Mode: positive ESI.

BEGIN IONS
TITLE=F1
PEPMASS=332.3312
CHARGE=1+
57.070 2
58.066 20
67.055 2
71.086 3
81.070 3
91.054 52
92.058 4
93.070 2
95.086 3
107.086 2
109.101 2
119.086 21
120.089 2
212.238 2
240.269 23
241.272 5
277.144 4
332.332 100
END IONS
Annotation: Likely Benzyl-dimethyl-tetradecylammonium, CCCCCCCCCCCCCC[N+](C)(C)Cc1ccccc1 or a close isomer (C23H42N, [M]+). Retention time: 5.5 min.
Chance of each structure for C23H42N [M]+: Benzyl-dimethyl-tetradecylammonium, CCCCCCCCCCCCCC[N+](C)(C)Cc1ccccc1, p=89%; something else, p=11%

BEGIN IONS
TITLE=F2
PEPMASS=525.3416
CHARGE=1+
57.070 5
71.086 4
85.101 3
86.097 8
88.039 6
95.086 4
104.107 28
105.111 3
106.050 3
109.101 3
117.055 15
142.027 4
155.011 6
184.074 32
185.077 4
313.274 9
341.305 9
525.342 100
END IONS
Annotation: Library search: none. No formula scored well. By mass alone: 117.055 C5H9O3+, 104.107 C5H14NO+, 86.097 C5H12N+. Possible markers: 104.107 (choline). Retention time: 5.5 min.

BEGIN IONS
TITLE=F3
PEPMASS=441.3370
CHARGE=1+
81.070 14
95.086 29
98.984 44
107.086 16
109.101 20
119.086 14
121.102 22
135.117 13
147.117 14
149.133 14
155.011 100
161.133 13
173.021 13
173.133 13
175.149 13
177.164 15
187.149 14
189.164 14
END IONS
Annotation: The ion is C29H45O3+. A better scan would help confirm this. Retention time: 5.0 min.

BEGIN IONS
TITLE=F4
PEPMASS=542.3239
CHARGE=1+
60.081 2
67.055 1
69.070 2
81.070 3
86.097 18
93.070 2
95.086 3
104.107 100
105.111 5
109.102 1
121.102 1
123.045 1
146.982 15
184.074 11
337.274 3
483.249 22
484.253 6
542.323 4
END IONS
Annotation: Ion C26H50NNaO7P+, likely [M+Na]+ of C26H50NO7P; structure open. Retention time: 5.0 min.

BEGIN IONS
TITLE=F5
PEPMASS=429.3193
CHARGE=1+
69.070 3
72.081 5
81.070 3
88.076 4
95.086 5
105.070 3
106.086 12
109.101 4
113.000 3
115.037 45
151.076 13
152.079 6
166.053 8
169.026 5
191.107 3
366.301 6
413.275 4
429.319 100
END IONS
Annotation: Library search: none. No formula scored well. By mass alone: 106.086 C4H12NO2+, 95.086 C7H11+, 72.081 C4H10N+. Retention time: 5.4 min.

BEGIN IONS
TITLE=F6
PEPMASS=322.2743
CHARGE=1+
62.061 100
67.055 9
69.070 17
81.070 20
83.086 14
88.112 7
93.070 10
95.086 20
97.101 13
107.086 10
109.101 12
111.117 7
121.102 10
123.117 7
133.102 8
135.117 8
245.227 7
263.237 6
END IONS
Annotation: Tentatively the lipid NAE 18:3 (C20H35NO2, [M+H]+). Retention time: 5.3 min.

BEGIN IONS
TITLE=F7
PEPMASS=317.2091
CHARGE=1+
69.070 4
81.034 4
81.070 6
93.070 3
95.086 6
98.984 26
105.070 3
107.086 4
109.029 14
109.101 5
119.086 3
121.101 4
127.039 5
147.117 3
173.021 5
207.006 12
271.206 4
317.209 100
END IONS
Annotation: Ion C18H30NaO3+, likely [M+Na]+ of C18H30O3; structure open. Retention time: 5.3 min.

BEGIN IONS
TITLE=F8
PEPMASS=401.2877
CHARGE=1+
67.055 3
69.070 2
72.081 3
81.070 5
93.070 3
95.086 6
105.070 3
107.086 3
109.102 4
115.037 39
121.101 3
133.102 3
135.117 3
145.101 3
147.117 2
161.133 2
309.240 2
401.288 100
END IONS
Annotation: Tentative composition C20H42NaO6+. Retention time: 5.1 min.

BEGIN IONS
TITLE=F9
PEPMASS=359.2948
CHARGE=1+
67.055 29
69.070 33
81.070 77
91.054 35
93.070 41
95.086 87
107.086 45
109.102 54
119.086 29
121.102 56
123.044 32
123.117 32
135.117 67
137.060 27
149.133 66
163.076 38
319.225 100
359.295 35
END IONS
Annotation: [M+H-H2O]+ of C24H40O3; best candidate, uncertain: Lithocholic acid, CC(CCC(=O)O)C1CCC2C3CCC4CC(O)CCC4(C)C3CCC12C. Retention time: 5.4 min.
Chance of each structure for C24H40O3 [M+H-H2O]+: Lithocholic acid, CC(CCC(=O)O)C1CCC2C3CCC4CC(O)CCC4(C)C3CCC12C, p=58%; CC(CCC(=O)O)C1CCC2C3CCC4CCCC(O)C4(C)C3CCC12C, p=4%; 7alpha-Hydroxy-5beta-cholan-24-oic Acid, CC(CCC(=O)O)C1CCC2C3C(O)CC4CCCCC4(C)C3CCC12C, p=3%; something else, p=35%

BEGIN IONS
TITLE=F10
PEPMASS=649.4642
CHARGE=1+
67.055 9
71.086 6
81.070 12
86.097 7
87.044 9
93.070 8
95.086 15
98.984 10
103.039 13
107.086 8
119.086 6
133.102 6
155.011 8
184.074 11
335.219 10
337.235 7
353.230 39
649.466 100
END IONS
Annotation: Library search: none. No formula scored well. By mass alone: 103.039 C4H7O3+, 95.086 C7H11+, 81.070 C6H9+. Retention time: 5.3 min.

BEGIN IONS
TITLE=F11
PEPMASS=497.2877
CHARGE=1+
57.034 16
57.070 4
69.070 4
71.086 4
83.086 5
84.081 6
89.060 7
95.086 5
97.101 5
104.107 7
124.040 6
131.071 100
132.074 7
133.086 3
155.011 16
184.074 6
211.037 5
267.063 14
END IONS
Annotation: Tentative composition C23H46O9P+. Retention time: 5.3 min.

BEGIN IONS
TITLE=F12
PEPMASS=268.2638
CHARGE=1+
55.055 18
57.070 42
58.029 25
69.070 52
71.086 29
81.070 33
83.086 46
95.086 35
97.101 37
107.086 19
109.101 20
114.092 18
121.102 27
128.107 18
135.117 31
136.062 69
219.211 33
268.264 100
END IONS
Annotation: Tentative composition C17H34NO+. Retention time: 5.5 min.

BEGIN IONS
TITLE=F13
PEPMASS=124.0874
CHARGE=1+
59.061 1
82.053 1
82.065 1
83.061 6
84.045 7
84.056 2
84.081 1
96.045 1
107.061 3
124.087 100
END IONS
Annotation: The ion is C6H10N3+. Likely class: Diazines. Retention time: 5.6 min.

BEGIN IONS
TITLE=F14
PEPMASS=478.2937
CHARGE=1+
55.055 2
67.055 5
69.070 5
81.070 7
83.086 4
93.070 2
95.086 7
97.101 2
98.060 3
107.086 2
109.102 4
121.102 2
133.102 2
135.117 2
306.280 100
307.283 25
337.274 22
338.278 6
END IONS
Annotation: Tentatively GP-NAE 18:2, CCCCCC=CCC=CCCCCCCCC(=O)NCCOP(=O)(O)OCC(O)CO or a related isomer (C23H44NO7P, [M+H]+). Retention time: 5.0 min.
Chance of each structure for C23H44NO7P [M+H]+: GP-NAE 18:2, CCCCCC=CCC=CCCCCCCCC(=O)NCCOP(=O)(O)OCC(O)CO, p=57%; something else, p=43%

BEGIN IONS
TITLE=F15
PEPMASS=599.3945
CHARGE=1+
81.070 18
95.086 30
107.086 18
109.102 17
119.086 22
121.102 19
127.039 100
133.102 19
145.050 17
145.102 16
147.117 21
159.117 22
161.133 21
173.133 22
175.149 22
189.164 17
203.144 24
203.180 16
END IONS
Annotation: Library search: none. No formula scored well. By mass alone: 173.133 C13H17+, 127.039 C6H7O3+, 95.086 C7H11+. Retention time: 5.2 min.

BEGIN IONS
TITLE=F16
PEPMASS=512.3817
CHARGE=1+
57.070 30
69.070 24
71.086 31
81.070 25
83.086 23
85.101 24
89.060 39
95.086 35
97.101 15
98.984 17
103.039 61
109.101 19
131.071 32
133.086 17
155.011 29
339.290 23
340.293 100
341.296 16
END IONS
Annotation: Ion C25H54NO9+, likely [M+NH4]+ of C25H50O9; structure open. A better scan would help confirm this. Retention time: 5.3 min.
Chance of each structure for C25H50O9 [M+NH4]+: CCCCCCCCCCCOCCOCCOCCOCCOCCOCCOCC(=O)O, p=30%; something else, p=70%

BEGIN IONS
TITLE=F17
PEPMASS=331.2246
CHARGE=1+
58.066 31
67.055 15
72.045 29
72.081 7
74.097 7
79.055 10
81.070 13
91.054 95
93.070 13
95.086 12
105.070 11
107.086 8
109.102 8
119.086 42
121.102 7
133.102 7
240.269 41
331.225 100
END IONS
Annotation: Tentatively the lipid FA 18:3;O methyl ester (C19H32O3, [M+Na]+). Another ion of the same compound would help confirm this. Retention time: 5.6 min.

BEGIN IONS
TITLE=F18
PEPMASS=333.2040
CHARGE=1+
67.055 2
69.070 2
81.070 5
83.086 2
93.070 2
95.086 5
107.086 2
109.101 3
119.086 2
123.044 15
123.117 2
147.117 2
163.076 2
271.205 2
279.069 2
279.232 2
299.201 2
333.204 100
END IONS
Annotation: Ion C18H30NaO4+, likely [M+Na]+ of C18H30O4; structure open. Another ion of the same compound would help confirm this. Retention time: 5.1 min.

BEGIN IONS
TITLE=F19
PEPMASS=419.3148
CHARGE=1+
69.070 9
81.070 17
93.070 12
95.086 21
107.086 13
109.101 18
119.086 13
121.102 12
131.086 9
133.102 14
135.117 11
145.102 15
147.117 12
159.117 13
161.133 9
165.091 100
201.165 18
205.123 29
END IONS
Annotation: Ion C26H43O4+, likely [M+H]+ of C26H42O4; structure open. Retention time: 5.5 min.
Chance of each structure for C26H42O4 [M+H]+: 11'-Carboxy-alpha-chromanol, Cc1c(C)c2c(c(C)c1O)CCC(C)(CCCC(C)CCCC(C)CCC(=O)O)O2, p=23%; CCCCCCCCCCCCC1(C)CCc2c(c(C)c(C)c(OC)c2C(=O)O)O1, p=4%; something else, p=73%

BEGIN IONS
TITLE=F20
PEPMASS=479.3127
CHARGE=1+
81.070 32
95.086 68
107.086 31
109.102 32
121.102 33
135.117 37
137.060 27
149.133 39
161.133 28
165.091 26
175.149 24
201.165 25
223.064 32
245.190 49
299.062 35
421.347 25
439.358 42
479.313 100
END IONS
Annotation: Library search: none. No formula scored well. By mass alone: 149.133 C11H17+, 135.117 C10H15+, 95.086 C7H11+. Retention time: 5.5 min.

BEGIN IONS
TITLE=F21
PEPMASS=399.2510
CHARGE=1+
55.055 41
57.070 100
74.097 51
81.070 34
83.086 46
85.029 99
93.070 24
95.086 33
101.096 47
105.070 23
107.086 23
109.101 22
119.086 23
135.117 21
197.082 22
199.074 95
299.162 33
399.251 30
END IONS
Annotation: Likely Tri(butoxyethyl)phosphate, CCCCOCCOP(=O)(OCCOCCCC)OCCOCCCC (C18H39O7P, [M+H]+). Retention time: 5.3 min.
Chance of each structure for C18H39O7P [M+H]+: Tri(butoxyethyl)phosphate, CCCCOCCOP(=O)(OCCOCCCC)OCCOCCCC, p=83%; something else, p=17%

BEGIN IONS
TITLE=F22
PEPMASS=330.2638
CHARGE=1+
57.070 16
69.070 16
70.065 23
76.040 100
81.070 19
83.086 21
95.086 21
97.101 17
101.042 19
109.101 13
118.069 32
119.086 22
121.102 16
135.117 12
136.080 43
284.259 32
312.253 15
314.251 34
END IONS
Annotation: Tentatively 3-hydroxyhexadecanoyl glycine, CCCCCCCCCCCCCC(O)CC(=O)NCC(=O)O or a related isomer (C18H35NO4, [M+H]+). Retention time: 5.3 min.
Chance of each structure for C18H35NO4 [M+H]+: 3-hydroxyhexadecanoyl glycine, CCCCCCCCCCCCCC(O)CC(=O)NCC(=O)O, p=58%; CCCCCCCCCC(O)CCCCCC(=O)NCC(=O)O (in silico), p=3%; something else, p=39%

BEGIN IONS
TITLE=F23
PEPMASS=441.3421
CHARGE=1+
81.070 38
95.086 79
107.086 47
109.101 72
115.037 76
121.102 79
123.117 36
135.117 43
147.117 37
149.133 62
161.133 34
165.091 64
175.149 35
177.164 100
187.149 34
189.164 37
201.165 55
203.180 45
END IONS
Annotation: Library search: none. No formula scored well. By mass alone: 121.102 C9H13+, 109.101 C8H13+, 95.086 C7H11+. Retention time: 5.3 min.

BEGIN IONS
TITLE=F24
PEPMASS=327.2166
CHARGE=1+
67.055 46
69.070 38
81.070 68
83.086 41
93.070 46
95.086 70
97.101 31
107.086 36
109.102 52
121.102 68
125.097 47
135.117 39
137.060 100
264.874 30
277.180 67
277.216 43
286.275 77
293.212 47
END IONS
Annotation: Tentative composition C18H31O5+. A better scan would help confirm this. Retention time: 5.0 min.

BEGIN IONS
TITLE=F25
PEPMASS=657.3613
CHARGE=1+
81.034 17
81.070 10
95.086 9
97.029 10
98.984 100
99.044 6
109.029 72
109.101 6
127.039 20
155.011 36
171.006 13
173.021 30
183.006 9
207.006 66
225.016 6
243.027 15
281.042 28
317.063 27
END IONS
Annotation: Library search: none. Ranked ion formulas (unconfirmed): C30H58O13P+ 0.31; C35H54NaO10+ 0.13. By mass alone: 127.039 C6H7O3+, 109.029 C6H5O2+, 81.034 C5H5O+. Retention time: 5.4 min.

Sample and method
Sample origin: Mus musculus
Acquired on: Q-Exactive
Preparation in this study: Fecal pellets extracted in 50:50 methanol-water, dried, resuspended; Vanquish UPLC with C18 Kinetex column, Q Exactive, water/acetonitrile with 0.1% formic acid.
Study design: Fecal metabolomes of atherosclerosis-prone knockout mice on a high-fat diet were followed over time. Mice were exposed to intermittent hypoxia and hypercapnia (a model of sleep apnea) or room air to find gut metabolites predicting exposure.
Sample metadata: material: feces
Project: assorted dataset
MassIVE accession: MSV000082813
